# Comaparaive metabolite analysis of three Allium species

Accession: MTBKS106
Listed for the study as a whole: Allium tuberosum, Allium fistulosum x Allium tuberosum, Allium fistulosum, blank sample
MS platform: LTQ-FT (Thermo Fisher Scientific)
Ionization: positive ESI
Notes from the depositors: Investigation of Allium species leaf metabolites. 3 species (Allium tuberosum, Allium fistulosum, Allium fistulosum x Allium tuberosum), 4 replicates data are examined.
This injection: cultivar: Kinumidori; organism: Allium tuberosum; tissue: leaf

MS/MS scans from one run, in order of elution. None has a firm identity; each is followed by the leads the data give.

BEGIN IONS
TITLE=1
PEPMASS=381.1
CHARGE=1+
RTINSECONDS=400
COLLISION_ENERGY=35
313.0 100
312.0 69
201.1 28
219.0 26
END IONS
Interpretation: Likely inorganic or metal-containing ion. This scan alone may not settle the call. Estimated probability 0.78.

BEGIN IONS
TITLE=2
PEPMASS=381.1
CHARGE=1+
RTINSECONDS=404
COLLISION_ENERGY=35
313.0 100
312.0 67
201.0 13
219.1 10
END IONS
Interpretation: Likely inorganic or metal-containing ion. This scan alone may not settle the call. Estimated probability 0.78.

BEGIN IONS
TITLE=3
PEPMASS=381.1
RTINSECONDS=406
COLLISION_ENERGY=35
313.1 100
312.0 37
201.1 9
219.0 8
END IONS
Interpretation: Likely inorganic or metal-containing ion. This scan alone may not settle the call. Estimated probability 0.78.

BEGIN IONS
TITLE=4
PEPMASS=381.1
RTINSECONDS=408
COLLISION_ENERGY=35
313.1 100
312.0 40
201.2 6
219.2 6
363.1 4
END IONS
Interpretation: Likely inorganic or metal-containing ion. This scan alone may not settle the call. Estimated probability 0.78.

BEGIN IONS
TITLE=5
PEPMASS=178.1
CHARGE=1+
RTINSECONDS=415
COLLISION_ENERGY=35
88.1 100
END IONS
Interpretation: Best ion formula, uncertain: C6H12NO3S+. This scan alone may not settle the call.

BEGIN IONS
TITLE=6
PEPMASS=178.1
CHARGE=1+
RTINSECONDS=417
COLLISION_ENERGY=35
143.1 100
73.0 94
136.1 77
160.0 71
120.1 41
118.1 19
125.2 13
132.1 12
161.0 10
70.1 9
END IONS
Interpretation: Best ion formula, uncertain: C6H12NO3S+. This scan alone may not settle the call. Estimated probability 0.88.
Candidates for C6H11NO3S [M+H]+, with the chance of each: 5-methyl-1-oxido-1,4-thiazinan-1-ium-3-carboxylic acid, CC1C[S+]([O-])CC(C(=O)O)N1 (0.15); 5-methyl-1-oxo-1,4-thiazinane-2-carboxylic acid, CC1C[S+]([O-])C(C(=O)O)CN1 (0.03); other (0.82)

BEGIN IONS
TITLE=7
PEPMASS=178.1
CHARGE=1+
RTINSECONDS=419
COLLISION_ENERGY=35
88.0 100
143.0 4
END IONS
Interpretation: Best ion formula, uncertain: C6H12NO3S+. This scan alone may not settle the call.

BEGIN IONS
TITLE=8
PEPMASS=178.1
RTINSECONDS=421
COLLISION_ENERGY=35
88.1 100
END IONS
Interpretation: Best ion formula, uncertain: C6H12NO3S+. This scan alone may not settle the call.

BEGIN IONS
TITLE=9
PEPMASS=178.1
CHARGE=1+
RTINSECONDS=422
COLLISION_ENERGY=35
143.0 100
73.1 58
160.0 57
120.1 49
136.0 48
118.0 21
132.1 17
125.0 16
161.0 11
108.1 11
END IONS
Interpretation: Best ion formula, uncertain: C6H12NO3S+. This scan alone may not settle the call.

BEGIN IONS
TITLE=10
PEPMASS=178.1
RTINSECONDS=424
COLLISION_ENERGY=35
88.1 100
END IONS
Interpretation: Best ion formula, uncertain: C6H12NO3S+. This scan alone may not settle the call.

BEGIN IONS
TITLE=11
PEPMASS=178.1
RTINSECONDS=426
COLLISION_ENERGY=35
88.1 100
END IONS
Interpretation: Best ion formula, uncertain: C6H12NO3S+. This scan alone may not settle the call. Estimated probability 0.69.

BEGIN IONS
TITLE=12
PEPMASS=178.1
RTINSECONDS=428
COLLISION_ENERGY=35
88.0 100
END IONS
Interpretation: Best ion formula, uncertain: C6H12NO3S+. This scan alone may not settle the call.

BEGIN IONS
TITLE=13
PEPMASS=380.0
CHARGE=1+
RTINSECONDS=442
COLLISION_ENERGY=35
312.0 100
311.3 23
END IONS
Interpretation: Likely inorganic or metal-containing ion. This scan alone may not settle the call. Estimated probability 0.78.

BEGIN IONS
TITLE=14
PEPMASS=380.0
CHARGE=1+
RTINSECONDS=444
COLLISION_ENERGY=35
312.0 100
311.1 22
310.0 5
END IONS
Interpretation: Likely inorganic or metal-containing ion. This scan alone may not settle the call. Estimated probability 0.78.

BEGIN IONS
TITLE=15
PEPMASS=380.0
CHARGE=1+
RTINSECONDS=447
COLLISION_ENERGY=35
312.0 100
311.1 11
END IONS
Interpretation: Likely inorganic or metal-containing ion. This scan alone may not settle the call. Estimated probability 0.78.
